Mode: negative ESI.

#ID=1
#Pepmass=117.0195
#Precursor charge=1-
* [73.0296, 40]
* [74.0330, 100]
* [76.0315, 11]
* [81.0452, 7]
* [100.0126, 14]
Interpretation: Ion C4H5O4-, likely [M-H]- of C4H6O4; structure open. Much of the strong signal is not assigned to this ion. tR 476 s. CE 77.

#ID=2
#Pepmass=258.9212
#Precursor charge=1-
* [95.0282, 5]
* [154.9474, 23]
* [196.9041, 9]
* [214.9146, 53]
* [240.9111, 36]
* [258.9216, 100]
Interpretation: Likely inorganic or metal-containing ion. tR 477 s. CE 77.

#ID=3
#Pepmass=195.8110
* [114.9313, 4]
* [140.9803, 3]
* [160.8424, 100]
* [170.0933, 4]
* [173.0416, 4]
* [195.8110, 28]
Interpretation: Likely inorganic or metal-containing ion. tR 477 s. CE 77.

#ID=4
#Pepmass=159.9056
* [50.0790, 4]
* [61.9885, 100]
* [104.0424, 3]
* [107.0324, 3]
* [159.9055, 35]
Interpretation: Likely inorganic or metal-containing ion. This scan alone may not settle the call. tR 477 s. CE 77.

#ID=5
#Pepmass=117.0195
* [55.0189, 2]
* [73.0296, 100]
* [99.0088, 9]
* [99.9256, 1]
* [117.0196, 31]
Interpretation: Tentatively Succinic acid, O=C(O)CCC(=O)O or a related isomer (C4H6O4, [M-H]-). tR 480 s. CE 77.
Peak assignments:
  73.0296 C3H5O2- loss of CO2
  99.0088 C4H3O3- loss of H2O
  117.0196 C4H5O4- (precursor)
Chance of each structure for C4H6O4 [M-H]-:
  Succinic acid, O=C(O)CCC(=O)O 0.47
  other 0.53

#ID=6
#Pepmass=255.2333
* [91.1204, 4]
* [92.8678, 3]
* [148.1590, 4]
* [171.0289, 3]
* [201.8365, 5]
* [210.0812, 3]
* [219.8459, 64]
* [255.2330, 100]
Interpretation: Best ion formula, uncertain: C16H31O2-. tR 480 s. CE 77.

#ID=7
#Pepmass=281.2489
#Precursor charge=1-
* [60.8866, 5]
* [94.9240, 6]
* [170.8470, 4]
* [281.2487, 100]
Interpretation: Ion formula C18H33O2-; adduct and structure open. tR 480 s. CE 77.

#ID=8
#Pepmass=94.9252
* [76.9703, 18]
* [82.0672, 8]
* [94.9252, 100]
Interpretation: Likely inorganic or metal-containing ion. This scan alone may not settle the call. tR 480 s. CE 77.

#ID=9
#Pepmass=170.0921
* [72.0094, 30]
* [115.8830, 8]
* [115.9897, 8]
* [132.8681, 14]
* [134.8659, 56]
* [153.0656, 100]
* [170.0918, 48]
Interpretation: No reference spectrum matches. Formula: undetermined. Mass differences fit NH3 to 153.0656. tR 480 s. CE 77.

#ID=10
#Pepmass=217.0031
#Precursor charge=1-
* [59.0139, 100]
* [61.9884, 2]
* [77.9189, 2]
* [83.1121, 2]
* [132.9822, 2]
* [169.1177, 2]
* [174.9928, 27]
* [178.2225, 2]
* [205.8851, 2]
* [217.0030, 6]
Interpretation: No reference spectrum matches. Candidate ion formulas, none certain: C4H11O6P2- (67% of fragment height); C5H5N4O4S- (73% of fragment height). Mass differences fit C2H2O to 174.9928. tR 481 s. CE 77.

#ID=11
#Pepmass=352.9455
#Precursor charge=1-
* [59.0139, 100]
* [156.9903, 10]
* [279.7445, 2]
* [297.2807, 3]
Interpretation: Probably not a sample metabolite as such: salt cluster ion, C6H12O10PK2-. This scan alone may not settle the call. tR 483 s. CE 77.

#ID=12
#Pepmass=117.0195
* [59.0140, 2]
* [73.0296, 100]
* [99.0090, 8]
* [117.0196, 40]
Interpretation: [M-H]- of C4H6O4, probably Succinic acid, O=C(O)CCC(=O)O. tR 483 s. CE 77.
Peak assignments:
  73.0296 C3H5O2- loss of CO2
  99.0090 C4H3O3- loss of H2O
  117.0196 C4H5O4- (precursor)
Chance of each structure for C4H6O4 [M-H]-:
  Succinic acid, O=C(O)CCC(=O)O 0.78
  other 0.22

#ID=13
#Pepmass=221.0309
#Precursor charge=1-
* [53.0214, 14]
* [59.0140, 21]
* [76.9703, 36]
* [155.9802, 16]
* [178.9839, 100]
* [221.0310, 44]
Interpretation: Likely inorganic or metal-containing ion. tR 484 s. CE 77.

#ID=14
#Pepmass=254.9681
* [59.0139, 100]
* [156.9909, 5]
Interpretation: Probably not a sample metabolite as such: salt cluster ion, C6H9O6K2-. tR 484 s. CE 77.

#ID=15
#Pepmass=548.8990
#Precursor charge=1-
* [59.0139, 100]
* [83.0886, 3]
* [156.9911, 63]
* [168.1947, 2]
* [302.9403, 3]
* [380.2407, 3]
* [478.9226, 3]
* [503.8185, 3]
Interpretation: Probably not a sample metabolite as such: salt cluster ion, C6H8O14F6P2Na3-. This scan alone may not settle the call. tR 484 s. CE 77.

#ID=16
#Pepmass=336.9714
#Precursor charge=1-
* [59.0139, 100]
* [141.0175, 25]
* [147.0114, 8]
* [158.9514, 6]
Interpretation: Probably not a sample metabolite as such: salt cluster ion, C8H12O8NaK2-. This scan alone may not settle the call. tR 484 s. CE 77.

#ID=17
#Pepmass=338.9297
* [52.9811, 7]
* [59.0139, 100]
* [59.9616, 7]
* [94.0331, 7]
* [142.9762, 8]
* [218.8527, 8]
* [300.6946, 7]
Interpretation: Probably not a sample metabolite as such: salt cluster ion, C5H10O10PK2-. tR 484 s. CE 77.

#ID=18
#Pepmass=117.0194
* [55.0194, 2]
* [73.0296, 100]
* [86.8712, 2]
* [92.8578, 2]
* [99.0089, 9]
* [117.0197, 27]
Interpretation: Tentatively Succinic acid, O=C(O)CCC(=O)O or a related isomer (C4H6O4, [M-H]-). tR 487 s. CE 77.
Peak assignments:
  73.0296 C3H5O2- loss of CO2
  99.0089 C4H3O3- loss of H2O
  117.0197 C4H5O4- (precursor)
Chance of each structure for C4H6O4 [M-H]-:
  Succinic acid, O=C(O)CCC(=O)O 0.47
  other 0.53

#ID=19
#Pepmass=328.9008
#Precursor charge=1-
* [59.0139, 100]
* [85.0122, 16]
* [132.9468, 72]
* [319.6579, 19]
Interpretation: Probably not a sample metabolite as such: salt cluster ion, C4H9O8ClPK2-. This scan alone may not settle the call. tR 487 s. CE 77.

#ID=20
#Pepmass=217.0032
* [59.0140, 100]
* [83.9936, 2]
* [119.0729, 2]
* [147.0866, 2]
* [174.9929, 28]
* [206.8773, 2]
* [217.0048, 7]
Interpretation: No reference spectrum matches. Candidate ion formulas, none certain: C4H11O6P2- (72% of fragment height); C5H5N4O4S- (72% of fragment height). Mass differences fit C2H2O to 174.9929. tR 488 s. CE 77.

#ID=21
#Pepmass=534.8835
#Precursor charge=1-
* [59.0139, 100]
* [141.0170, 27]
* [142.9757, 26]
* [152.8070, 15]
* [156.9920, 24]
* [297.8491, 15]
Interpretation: Probably not a sample metabolite as such: salt cluster ion, C5H6O14F6P2Na3-. tR 489 s. CE 77.

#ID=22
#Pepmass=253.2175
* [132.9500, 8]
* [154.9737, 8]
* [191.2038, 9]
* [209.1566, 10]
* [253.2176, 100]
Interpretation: Ion C16H29O2-, likely [M-H]- of C16H30O2; structure open. tR 489 s. CE 77.

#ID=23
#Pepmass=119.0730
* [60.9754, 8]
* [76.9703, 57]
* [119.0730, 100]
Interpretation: Likely inorganic or metal-containing ion. The spectrum may be mixed. tR 489 s. CE 77.

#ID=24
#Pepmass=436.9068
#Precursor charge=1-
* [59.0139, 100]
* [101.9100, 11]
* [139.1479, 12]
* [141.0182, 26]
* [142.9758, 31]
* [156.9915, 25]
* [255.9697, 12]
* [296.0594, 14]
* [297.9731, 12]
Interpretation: Probably not a sample metabolite as such: salt cluster ion, C5H7O14PNa5-. tR 490 s. CE 77.

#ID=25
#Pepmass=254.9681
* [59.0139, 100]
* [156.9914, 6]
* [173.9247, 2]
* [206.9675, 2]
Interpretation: Probably not a sample metabolite as such: salt cluster ion, C6H9O6K2-. This scan alone may not settle the call. tR 491 s. CE 77.

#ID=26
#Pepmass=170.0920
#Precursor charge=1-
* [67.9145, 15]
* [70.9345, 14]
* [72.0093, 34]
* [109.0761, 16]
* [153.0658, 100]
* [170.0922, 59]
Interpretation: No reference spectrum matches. Formula: undetermined. Mass differences fit NH3 to 153.0658. tR 491 s. CE 77.

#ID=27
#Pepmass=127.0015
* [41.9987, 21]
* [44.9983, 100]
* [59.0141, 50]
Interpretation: Probably not a sample metabolite as such: salt cluster ion, C3H4O4Na-. tR 491 s. CE 77.

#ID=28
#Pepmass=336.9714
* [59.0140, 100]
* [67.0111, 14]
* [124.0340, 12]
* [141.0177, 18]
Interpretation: Probably not a sample metabolite as such: salt cluster ion, C6H12O10PNaK-. tR 492 s. CE 77.

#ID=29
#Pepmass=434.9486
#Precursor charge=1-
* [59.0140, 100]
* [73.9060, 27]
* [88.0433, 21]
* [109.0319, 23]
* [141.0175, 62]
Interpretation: Probably not a sample metabolite as such: salt cluster ion, C8H15O12PNaK2-. This scan alone may not settle the call. tR 492 s. CE 77.

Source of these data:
Acquired on: Thermo Orbitrap Exploris 240
This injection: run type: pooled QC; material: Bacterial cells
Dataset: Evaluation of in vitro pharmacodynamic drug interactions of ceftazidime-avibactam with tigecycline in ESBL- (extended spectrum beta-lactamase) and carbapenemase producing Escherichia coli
